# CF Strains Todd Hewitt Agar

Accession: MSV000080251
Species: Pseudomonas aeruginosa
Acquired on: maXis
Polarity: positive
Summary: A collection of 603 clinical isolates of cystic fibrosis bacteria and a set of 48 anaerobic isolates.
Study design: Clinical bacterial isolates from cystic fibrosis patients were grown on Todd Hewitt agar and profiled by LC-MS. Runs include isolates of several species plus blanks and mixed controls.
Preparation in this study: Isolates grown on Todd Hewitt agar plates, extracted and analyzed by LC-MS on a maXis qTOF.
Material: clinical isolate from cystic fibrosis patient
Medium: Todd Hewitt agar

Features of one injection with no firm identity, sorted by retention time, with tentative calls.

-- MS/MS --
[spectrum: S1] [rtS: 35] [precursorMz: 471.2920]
• 84.079:8
• 86.097:10 C5H12N+
• 101.104:6
• 110.076:6
• 125.070:6 C6H9N2O+
• 129.101:25 C6H13N2O+
• 130.047:10
• 130.102:8
• 147.077:33 C5H11N2O3+
• 170.047:10
• 173.125:6
• 181.067:7
• 183.147:10
• 197.126:7
• 209.126:6
• 210.163:10
• 215.140:14 C10H19N2O3+
• 223.115:6
• 226.121:11 C15H16NO+
• 227.100:9
• 228.163:6
• 239.150:11
• 244.129:100 C10H18N3O4+
• 245.132:15
• 260.197:11 C12H26N3O3+
• 318.122:6
• 343.195:8 C15H27N4O5+ loss of C6H12N2O
• 471.286:7 C21H39N6O6+ precursor
ID: C21H39N6O6+; most likely C21H38N6O6 as [M+H]+. No structure assigned. This scan alone may not settle the call. (p = 0.84).
Chance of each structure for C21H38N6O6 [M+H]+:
- CC(C)C(NC(=O)C(N)CCCCN)C(=O)N1CCCC1C(=O)NC(CCC(N)=O)C(=O)O (in silico), p=0.14
- not listed, p=0.86

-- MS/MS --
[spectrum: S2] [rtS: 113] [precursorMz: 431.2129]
• 86.094:16
• 126.053:29
• 127.050:27 C5H7N2O2+
• 139.063:16
• 148.057:78
• 153.061:19
• 155.907:21
• 157.095:100
• 159.089:16
• 169.130:15
• 176.860:17
• 185.092:51 C8H13N2O3+
• 197.098:17
• 197.126:21
• 203.104:43 C8H15N2O4+
• 214.916:17
• 217.082:29 C8H13N2O5+
• 217.118:25 C9H17N2O4+
• 218.119:16
• 227.064:26 C9H11N2O5+
• 235.091:91 C8H15N2O6+ loss of C10H16N2O2
• 245.074:21 C9H13N2O6+ loss of C9H18N2O2
• 293.081:18
• 314.126:28
• 314.151:30 C17H20N3O3+ loss of CH11NO5
• 332.144:78 C13H22N3O7+ loss of C5H9NO
• 333.145:45 C17H21N2O5+ loss of CH10N2O3
• 334.152:16
ID: Best ion formula, uncertain: C18H31N4O8+. This spectrum alone may not be enough to confirm it. (p = 0.68)

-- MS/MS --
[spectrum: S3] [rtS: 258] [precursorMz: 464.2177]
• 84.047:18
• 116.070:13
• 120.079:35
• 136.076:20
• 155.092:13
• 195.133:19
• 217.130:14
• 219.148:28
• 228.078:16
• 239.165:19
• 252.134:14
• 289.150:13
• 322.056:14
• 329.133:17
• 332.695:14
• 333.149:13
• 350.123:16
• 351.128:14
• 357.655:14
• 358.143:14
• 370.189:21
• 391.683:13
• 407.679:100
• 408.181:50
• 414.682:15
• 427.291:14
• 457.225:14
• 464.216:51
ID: By mass alone: 136.076 C8H10NO+, 116.070 C5H10NO2+.
